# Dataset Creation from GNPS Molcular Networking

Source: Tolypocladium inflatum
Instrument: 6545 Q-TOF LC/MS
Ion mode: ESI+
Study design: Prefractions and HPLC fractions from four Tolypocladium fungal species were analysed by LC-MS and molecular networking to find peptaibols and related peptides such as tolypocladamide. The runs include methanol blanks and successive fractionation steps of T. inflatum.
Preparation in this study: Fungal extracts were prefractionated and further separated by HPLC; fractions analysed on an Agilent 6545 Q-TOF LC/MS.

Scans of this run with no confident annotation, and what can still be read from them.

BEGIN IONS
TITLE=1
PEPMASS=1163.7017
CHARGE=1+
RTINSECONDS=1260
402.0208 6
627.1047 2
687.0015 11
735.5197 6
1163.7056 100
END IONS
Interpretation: Ion formula probably C68H100NaO14+. Estimated probability 0.52.

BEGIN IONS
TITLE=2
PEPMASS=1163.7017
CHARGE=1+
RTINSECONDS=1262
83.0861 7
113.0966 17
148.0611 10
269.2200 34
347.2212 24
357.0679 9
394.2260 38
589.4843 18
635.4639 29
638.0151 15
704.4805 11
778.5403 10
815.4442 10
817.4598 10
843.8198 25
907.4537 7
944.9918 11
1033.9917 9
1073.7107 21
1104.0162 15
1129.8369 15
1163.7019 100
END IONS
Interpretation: By mass alone: 113.0966 C7H13O+, 83.0861 C6H11+.

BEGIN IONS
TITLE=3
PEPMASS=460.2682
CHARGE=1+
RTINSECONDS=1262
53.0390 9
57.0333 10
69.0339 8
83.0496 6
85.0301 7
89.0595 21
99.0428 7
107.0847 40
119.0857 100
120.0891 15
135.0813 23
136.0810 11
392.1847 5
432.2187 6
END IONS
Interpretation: The ion is C26H38NO6+. A better scan would help confirm this. Estimated probability 0.93.
Fragment ions: m/z 53.0390 C4H5+; m/z 57.0333 C3H5O+; m/z 69.0339 C4H5O+; m/z 83.0496 C5H7O+; m/z 107.0847 C8H11+; m/z 119.0857 C9H11+

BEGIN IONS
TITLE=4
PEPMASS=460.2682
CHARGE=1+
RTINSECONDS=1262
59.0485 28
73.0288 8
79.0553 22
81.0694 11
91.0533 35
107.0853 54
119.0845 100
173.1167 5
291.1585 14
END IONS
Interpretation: Ion formula probably C26H38NO6+. A better scan would help confirm this. Estimated probability 0.87.
Fragment ions: m/z 59.0485 C3H7O+; m/z 73.0288 C3H5O2+; m/z 81.0694 C6H9+; m/z 91.0533 C7H7+; m/z 107.0853 C8H11+; m/z 119.0845 C9H11+; m/z 173.1167 C9H17O3+; m/z 291.1585 C17H23O4+

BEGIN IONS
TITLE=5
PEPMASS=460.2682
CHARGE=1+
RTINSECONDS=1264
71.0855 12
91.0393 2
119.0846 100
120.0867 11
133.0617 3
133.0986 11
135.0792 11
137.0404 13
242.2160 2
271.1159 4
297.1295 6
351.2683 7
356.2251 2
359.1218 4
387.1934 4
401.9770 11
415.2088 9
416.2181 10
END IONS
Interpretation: The ion is C26H38NO6+. A better scan would help confirm this. Estimated probability 0.93.
Fragment ions: m/z 71.0855 C5H11+; m/z 119.0846 C9H11+; m/z 135.0792 C9H11O+; m/z 351.2683 C25H35O+; m/z 415.2088 C24H31O6+; m/z 416.2181 C24H32O6+•

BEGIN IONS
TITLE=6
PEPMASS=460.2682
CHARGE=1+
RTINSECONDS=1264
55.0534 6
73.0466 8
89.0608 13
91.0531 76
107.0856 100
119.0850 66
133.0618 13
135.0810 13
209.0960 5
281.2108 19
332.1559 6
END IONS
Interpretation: The ion is C26H38NO6+. A better scan would help confirm this. Estimated probability 0.94.
Fragment ions: m/z 55.0534 C4H7+; m/z 91.0531 C7H7+; m/z 107.0856 C8H11+; m/z 119.0850 C9H11+; m/z 135.0810 C9H11O+; m/z 209.0960 C15H13O+; m/z 281.2108 C17H29O3+

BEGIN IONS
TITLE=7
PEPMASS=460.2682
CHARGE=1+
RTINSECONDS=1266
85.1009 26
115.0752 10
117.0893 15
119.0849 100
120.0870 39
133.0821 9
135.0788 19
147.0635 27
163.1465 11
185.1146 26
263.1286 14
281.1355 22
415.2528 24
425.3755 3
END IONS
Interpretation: The ion is C26H38NO6+. A better scan would help confirm this.

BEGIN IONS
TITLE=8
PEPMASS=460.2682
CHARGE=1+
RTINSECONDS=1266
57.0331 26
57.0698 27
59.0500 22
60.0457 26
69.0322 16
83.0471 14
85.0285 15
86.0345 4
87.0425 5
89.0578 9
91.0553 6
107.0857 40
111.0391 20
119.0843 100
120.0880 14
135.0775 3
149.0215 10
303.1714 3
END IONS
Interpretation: The ion is C26H38NO6+. A better scan would help confirm this.
